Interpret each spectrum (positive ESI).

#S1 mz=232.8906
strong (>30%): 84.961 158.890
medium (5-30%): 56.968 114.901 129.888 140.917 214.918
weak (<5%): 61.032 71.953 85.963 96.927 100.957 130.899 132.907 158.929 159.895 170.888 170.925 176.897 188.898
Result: Likely inorganic or metal-containing ion. Observed at 14.1 min.

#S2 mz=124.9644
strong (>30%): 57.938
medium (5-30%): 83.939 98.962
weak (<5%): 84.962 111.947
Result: Likely inorganic or metal-containing ion. Observed at 14.1 min.

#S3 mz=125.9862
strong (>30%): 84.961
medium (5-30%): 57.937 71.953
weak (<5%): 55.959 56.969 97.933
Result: Likely inorganic or metal-containing ion. A better scan would help confirm this. Observed at 14.1 min.

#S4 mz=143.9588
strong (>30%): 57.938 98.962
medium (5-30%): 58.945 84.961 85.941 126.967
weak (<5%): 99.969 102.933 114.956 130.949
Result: Likely inorganic or metal-containing ion. Observed at 14.1 min.

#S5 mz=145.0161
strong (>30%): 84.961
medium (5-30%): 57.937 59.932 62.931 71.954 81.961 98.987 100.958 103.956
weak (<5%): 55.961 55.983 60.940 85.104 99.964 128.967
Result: Likely inorganic or metal-containing ion. Observed at 14.1 min.

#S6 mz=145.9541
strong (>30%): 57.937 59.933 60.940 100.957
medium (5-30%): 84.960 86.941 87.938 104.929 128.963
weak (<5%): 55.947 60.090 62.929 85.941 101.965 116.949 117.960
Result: Likely inorganic or metal-containing ion. Observed at 14.1 min.

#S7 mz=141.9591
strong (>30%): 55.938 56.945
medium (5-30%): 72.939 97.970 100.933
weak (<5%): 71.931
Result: Likely inorganic or metal-containing ion. Observed at 14.1 min.

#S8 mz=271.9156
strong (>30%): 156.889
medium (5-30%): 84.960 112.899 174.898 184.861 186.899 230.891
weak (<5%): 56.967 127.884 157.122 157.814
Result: Likely inorganic or metal-containing ion. Observed at 14.1 min.

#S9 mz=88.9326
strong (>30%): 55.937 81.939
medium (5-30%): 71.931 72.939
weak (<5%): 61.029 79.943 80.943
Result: Likely inorganic or metal-containing ion. Observed at 14.2 min.

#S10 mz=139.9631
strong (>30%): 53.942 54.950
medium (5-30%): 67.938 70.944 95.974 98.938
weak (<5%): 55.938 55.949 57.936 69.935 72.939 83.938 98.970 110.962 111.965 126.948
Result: Likely inorganic or metal-containing ion. Observed at 14.2 min.

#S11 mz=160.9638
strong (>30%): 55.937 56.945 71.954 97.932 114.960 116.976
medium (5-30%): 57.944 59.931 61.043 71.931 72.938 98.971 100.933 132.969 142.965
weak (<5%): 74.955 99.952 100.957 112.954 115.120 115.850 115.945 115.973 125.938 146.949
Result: Likely inorganic or metal-containing ion. Observed at 14.2 min.

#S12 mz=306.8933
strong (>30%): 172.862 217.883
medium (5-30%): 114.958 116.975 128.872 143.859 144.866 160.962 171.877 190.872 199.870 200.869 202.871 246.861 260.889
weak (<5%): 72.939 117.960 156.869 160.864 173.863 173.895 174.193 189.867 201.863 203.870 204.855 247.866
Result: Likely inorganic or metal-containing ion. Observed at 14.2 min.

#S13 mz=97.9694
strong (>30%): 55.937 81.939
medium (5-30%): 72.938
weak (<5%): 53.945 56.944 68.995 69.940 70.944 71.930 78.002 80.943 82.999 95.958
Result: Likely inorganic or metal-containing ion. Observed at 14.2 min.

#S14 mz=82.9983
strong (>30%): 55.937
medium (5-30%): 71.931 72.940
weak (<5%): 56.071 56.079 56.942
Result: Likely inorganic or metal-containing ion. Observed at 14.3 min.

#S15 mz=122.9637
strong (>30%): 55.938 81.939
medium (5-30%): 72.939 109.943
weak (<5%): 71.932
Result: Likely inorganic or metal-containing ion. Observed at 14.3 min.

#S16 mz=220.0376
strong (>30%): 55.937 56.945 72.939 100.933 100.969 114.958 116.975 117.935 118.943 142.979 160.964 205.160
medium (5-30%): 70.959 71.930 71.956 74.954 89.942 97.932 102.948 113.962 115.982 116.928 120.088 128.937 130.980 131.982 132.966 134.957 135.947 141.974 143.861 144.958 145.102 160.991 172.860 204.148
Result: Likely inorganic or metal-containing ion. Observed at 14.3 min.

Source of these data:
Sample origin: Homo sapiens
Acquired on: Q-Tof Premier
Study design: Serum metabolomics of human samples analysed by LC-MS on a Q-Tof Premier.
Method: Q-Tof Premier
Material: serum
Study: serum metabolomics
